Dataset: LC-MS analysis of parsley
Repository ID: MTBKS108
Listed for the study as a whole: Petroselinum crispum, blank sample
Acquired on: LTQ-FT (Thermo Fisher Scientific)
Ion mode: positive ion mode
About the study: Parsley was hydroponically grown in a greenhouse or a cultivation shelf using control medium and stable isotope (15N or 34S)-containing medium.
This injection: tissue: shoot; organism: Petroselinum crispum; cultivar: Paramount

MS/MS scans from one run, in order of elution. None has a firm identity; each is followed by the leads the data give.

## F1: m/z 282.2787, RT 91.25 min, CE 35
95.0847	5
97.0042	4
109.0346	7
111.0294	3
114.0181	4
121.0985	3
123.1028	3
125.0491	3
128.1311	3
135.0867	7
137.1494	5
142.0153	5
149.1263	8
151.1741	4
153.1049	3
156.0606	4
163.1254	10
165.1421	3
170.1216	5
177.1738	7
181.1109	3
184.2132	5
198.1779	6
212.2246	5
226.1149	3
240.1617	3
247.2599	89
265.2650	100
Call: Best ion formula, uncertain: C18H36NO+. This spectrum alone may not be enough to confirm it. Some main peaks are unassigned, so the spectrum may be mixed.

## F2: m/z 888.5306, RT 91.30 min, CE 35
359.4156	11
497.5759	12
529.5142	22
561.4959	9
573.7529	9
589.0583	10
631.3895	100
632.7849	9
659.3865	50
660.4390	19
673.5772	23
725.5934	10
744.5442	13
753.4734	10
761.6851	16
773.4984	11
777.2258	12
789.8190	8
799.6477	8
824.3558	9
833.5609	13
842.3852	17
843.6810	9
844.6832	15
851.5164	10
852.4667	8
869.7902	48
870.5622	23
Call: Best ion formula, uncertain: C45H78NO16+.

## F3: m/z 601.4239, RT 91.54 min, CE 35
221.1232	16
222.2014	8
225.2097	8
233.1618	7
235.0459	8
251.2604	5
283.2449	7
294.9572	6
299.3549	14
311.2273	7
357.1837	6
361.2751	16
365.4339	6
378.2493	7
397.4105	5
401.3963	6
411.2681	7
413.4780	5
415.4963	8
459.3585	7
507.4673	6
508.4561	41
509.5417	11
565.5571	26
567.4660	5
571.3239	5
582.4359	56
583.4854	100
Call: Best ion formula, uncertain: C40H57O4+. Some main peaks are unassigned, so the spectrum may be mixed.

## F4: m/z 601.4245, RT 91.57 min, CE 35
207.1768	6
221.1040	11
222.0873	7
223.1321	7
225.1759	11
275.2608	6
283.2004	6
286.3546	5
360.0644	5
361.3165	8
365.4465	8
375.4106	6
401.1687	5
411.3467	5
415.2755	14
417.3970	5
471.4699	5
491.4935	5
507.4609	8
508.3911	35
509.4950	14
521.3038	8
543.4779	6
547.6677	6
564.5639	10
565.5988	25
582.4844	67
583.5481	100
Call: Best ion formula, uncertain: C40H57O4+. A better scan would help confirm this. Some main peaks are unassigned, so the spectrum may be mixed.

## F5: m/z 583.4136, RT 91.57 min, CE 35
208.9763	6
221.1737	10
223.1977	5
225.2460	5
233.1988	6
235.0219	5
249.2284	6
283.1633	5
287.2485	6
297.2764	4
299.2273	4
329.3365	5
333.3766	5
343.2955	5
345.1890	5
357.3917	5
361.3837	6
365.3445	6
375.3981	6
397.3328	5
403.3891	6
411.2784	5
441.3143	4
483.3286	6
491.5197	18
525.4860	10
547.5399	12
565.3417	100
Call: Best ion formula, uncertain: C40H55O3+. This ion alone may not settle the call. Some main peaks are unassigned, so the spectrum may be mixed.

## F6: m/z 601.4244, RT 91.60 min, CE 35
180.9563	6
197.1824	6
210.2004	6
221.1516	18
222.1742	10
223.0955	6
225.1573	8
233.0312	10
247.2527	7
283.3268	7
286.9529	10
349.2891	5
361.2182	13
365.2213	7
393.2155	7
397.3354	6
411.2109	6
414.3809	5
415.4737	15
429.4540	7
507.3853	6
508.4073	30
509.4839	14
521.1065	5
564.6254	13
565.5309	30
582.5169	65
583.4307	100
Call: Best ion formula, uncertain: C40H57O4+. Some main peaks are unassigned, so the spectrum may be mixed.

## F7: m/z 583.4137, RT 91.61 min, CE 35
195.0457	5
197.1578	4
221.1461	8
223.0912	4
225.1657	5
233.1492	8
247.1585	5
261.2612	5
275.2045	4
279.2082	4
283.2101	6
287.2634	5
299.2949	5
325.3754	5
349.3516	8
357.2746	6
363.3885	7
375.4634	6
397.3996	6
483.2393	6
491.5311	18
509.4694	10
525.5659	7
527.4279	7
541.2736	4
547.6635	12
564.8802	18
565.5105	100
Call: Best ion formula, uncertain: C40H55O3+. This ion alone may not settle the call. Some main peaks are unassigned, so the spectrum may be mixed.

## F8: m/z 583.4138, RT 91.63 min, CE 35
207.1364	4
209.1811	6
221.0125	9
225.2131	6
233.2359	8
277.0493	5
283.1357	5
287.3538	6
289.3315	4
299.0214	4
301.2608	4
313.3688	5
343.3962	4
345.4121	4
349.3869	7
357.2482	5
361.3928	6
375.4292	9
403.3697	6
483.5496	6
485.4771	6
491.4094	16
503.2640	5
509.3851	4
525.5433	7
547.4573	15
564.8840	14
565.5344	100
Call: Best ion formula, uncertain: C40H55O3+. This ion alone may not settle the call. Some main peaks are unassigned, so the spectrum may be mixed.

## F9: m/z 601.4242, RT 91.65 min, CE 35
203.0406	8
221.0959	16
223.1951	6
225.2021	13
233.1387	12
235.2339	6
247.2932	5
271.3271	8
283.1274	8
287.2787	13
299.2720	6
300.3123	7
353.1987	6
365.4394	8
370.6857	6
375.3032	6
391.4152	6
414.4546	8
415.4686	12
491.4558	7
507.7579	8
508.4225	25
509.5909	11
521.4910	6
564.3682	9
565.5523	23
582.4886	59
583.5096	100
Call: Best ion formula, uncertain: C40H57O4+. A better scan would help confirm this. Some main peaks are unassigned, so the spectrum may be mixed.

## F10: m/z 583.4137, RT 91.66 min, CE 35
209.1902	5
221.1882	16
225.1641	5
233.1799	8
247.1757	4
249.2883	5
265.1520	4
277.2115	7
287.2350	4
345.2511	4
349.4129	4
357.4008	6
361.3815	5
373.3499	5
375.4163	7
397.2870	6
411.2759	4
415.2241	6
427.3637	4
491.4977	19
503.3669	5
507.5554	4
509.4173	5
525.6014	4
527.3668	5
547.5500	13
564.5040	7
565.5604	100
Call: Best ion formula, uncertain: C40H55O3+. This ion alone may not settle the call. Some main peaks are unassigned, so the spectrum may be mixed.

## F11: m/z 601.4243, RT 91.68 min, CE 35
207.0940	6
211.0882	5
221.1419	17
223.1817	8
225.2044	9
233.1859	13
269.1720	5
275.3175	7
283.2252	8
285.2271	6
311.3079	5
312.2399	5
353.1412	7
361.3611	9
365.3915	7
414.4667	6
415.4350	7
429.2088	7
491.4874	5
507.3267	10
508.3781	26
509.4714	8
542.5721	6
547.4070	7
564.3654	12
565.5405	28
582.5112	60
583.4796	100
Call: Best ion formula, uncertain: C40H57O4+. A better scan would help confirm this. Some main peaks are unassigned, so the spectrum may be mixed.

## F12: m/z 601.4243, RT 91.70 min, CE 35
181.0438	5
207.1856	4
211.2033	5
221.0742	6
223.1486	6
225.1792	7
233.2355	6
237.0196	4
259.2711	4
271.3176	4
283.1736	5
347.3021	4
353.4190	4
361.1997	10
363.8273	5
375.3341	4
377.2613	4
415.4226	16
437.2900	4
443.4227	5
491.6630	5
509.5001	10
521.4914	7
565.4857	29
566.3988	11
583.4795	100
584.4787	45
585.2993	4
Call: Best ion formula, uncertain: C40H57O4+. Some main peaks are unassigned, so the spectrum may be mixed.

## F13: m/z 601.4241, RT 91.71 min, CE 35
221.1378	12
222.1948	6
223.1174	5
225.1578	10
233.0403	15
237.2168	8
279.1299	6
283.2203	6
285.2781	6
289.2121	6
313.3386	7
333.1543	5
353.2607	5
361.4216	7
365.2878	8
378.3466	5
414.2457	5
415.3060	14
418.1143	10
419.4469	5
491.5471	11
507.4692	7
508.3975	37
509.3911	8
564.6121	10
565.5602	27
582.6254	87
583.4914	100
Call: Best ion formula, uncertain: C40H57O4+. A better scan would help confirm this. Some main peaks are unassigned, so the spectrum may be mixed.

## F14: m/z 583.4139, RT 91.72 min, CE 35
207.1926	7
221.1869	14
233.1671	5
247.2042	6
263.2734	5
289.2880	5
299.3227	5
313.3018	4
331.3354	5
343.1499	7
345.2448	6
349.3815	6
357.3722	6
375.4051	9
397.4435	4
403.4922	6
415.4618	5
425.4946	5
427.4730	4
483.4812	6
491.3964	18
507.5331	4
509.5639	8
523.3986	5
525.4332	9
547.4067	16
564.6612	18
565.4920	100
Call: Best ion formula, uncertain: C40H55O3+. This ion alone may not settle the call. Some main peaks are unassigned, so the spectrum may be mixed.

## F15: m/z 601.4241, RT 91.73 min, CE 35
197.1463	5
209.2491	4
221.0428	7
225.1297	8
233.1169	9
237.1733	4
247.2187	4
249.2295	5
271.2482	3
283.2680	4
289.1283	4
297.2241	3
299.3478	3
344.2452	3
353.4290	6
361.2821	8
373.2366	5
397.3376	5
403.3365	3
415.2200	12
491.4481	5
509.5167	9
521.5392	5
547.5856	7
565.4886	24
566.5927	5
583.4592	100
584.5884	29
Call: Best ion formula, uncertain: C40H57O4+. Some main peaks are unassigned, so the spectrum may be mixed.

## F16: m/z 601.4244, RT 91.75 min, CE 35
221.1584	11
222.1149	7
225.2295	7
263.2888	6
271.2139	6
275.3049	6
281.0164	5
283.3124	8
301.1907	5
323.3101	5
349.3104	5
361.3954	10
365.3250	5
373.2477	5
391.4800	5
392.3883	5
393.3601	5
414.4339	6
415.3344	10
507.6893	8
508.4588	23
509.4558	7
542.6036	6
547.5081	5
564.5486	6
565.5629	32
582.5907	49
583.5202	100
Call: Best ion formula, uncertain: C40H57O4+. Some main peaks are unassigned, so the spectrum may be mixed.

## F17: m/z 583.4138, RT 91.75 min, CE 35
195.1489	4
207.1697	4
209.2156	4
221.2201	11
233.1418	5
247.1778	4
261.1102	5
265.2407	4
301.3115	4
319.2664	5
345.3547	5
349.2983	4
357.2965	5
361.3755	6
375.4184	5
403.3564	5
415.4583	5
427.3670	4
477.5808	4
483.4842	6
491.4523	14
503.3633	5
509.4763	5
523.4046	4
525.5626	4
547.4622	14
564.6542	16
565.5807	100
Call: Best ion formula, uncertain: C40H55O3+. This ion alone may not settle the call. Some main peaks are unassigned, so the spectrum may be mixed.

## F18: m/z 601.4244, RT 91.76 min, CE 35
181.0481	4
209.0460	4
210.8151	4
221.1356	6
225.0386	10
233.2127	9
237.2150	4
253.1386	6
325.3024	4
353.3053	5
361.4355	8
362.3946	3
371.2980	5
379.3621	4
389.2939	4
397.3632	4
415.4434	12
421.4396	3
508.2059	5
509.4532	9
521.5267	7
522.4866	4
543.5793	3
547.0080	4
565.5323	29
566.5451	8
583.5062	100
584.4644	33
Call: Best ion formula, uncertain: C40H57O4+. A better scan would help confirm this. Some main peaks are unassigned, so the spectrum may be mixed.

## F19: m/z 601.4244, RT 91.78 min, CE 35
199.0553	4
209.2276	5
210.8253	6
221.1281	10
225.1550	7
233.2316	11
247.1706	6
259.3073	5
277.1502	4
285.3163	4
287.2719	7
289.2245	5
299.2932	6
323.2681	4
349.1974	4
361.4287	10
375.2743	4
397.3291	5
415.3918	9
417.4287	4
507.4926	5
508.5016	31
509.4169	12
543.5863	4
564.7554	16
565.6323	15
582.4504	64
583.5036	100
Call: Best ion formula, uncertain: C40H57O4+. A better scan would help confirm this. Some main peaks are unassigned, so the spectrum may be mixed.
